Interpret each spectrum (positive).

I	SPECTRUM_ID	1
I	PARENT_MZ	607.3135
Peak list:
  148.077   21
  166.086   31 "C9H12NO2+"
  167.088   13
  168.103   37 "C9H14NO2+"
  180.099   23 "C5H14N3O4+"
  214.148   12
  273.165   21
  291.171   33 "C16H23N2O3+"
  292.177   13
  293.186   33 "C16H25N2O3+"
  299.135   17 "C12H19N4O5+"
  301.155   100 "C17H21N2O3+"
  302.155   23 "C21H20NO+"
  303.169   19 "C17H23N2O3+"
  347.161   12 "C18H23N2O5+"
  359.162   28 "C22H21N3O2+•"
  480.213   18 "C26H30N3O6+"
  587.283   39
  588.296   13 "C33H40N4O6+•"
  589.300   21 "C33H41N4O6+ loss of H2O"
  605.285   14
  607.315   59 "precursor"
Interpretation: Best ion formula, uncertain: C33H43N4O7+. RT 4.4 min.

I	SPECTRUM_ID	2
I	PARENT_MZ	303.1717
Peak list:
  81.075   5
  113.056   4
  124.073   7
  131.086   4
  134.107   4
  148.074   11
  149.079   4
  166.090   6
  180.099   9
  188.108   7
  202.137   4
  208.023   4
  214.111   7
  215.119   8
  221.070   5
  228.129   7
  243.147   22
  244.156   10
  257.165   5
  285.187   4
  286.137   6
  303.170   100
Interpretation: Best ion formula, uncertain: C17H23N2O3+. A better scan would help confirm this. RT 4.4 min.

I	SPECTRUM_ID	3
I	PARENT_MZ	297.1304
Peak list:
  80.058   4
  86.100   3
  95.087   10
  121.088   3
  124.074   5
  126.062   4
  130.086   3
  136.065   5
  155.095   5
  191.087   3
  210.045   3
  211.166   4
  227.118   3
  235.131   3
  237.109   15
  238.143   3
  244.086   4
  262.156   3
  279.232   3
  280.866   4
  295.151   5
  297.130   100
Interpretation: Composition C13H22NaO6+; not identified further. A better scan would help confirm this. RT 4.4 min.

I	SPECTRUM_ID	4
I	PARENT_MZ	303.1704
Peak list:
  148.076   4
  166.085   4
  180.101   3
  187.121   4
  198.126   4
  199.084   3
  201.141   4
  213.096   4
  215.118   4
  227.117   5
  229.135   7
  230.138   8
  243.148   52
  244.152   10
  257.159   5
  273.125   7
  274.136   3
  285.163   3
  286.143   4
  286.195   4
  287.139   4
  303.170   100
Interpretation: Likely formula C17H22N2O3 ([M+H]+, ion C17H23N2O3+). RT 4.4 min.

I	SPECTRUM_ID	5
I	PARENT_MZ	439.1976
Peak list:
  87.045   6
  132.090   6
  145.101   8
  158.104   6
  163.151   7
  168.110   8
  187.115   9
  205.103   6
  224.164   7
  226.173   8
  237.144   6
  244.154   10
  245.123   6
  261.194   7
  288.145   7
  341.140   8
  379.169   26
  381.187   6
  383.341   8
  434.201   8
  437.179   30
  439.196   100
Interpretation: Best ion formula, uncertain: C22H31O9+. A better scan would help confirm this. RT 4.5 min.

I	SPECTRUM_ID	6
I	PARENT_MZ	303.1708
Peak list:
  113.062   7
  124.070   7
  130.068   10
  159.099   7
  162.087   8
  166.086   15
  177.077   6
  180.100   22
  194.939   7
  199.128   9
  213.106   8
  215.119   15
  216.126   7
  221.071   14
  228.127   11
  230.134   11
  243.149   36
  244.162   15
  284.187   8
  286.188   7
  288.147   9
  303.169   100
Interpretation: Best ion formula, uncertain: C17H23N2O3+. RT 4.5 min.

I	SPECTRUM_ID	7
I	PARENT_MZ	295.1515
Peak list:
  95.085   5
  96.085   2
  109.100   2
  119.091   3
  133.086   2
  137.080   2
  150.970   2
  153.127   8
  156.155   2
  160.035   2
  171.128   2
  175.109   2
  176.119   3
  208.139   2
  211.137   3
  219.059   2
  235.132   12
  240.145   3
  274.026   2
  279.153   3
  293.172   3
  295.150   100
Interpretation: Best ion formula, uncertain: C14H24NaO5+. RT 4.5 min.

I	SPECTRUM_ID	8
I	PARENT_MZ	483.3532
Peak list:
  89.061   16 "C4H9O2+"
  117.091   100 "C6H13O2+"
  133.098   7
  135.056   8
  171.094   9
  175.135   14
  194.082   8
  211.024   10
  226.115   7
  227.052   6
  233.175   27 "C12H25O4+"
  253.169   9
  258.140   7
  300.143   10
  302.180   8
  345.148   7
  367.258   14
  372.677   10
  374.141   7
  418.173   7
  427.340   9
  471.202   8
Interpretation: [M+H]+ of C24H50O9; best candidate, uncertain: PPG (8), CC(O)COC(C)COC(C)COC(C)COC(C)COC(C)COC(C)COC(C)CO. Class: Organooxygen compounds. RT 4.5 min.
Ranked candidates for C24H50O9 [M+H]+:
- PPG (8), CC(O)COC(C)COC(C)COC(C)COC(C)COC(C)COC(C)COC(C)CO, p=60%
- CC(O)COC(C)COC(C)COC(C)COCC(C)OCC(C)OCC(C)OCC(C)O, p=3%
- other, p=37%

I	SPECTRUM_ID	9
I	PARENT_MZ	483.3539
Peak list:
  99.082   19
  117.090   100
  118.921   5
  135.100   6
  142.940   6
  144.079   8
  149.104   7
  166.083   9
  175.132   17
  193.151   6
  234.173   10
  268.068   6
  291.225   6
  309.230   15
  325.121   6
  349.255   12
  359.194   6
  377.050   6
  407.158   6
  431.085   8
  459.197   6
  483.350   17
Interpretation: Best ion formula, uncertain: C24H51O9+. RT 4.5 min.

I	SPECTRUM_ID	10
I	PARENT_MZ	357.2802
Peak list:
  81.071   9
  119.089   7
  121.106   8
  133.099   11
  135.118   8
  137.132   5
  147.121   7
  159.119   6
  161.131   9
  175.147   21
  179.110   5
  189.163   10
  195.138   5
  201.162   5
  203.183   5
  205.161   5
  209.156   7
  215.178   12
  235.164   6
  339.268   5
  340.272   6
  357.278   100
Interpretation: Best ion formula, uncertain: C24H37O2+. RT 4.5 min.

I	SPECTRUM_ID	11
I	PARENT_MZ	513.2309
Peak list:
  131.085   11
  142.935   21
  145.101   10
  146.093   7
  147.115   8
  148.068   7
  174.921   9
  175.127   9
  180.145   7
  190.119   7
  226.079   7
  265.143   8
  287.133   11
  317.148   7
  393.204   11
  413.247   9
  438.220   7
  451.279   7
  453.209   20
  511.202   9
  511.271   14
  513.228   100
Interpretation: Mass differences fit C2H4O2 to 453.209. Fragments with one fitting formula: 145.101 C11H13+, 131.085 C10H11+. RT 4.6 min.

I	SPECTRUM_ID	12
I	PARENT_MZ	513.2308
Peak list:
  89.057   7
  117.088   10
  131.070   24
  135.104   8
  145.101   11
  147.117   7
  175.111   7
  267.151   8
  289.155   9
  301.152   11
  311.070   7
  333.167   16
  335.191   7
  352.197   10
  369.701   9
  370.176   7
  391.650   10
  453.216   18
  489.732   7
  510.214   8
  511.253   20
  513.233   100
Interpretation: Mass differences fit C6H12O6 to 333.167. Fragments with one fitting formula: 147.117 C11H15+, 145.101 C11H13+, 131.070 C6H11O3+. RT 4.6 min.

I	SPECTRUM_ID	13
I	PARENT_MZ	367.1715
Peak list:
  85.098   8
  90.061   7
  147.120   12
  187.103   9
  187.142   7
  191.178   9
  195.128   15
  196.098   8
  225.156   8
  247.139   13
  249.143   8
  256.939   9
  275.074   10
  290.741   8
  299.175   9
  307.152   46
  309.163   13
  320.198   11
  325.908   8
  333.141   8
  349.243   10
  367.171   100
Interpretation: Best ion formula, uncertain: C17H28NaO7+. A better scan would help confirm this. RT 4.6 min.

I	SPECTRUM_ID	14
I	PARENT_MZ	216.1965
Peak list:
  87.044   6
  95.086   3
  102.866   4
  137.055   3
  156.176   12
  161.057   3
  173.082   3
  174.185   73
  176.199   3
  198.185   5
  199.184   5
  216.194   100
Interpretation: Candidate ion formulas, none certain: C12H26NO2+, score 0.55. If C12H26NO2+: fragments: 198.185 C12H24NO+, 174.185 C10H24NO+, 95.086 C7H11+, 87.044 C4H7O2+. Mass differences fit C2H2O to 174.185, C2H4O2 to 156.176. RT 4.6 min.

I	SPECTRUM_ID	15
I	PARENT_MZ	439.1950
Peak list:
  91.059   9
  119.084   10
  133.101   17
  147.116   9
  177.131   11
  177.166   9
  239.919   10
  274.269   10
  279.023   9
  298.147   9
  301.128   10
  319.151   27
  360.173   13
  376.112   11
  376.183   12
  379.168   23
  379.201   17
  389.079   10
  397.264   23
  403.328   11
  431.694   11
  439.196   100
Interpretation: Best ion formula, uncertain: C20H32NaO9+. A better scan would help confirm this. RT 4.7 min.

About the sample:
Sample origin: Homo sapiens
MS platform: maXis
Study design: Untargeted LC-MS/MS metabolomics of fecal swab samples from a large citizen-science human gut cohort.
Clinical group: unhealthy (not otherwise specified)
Material: feces
Extract: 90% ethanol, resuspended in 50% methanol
Project: AmericanGut3K dataset
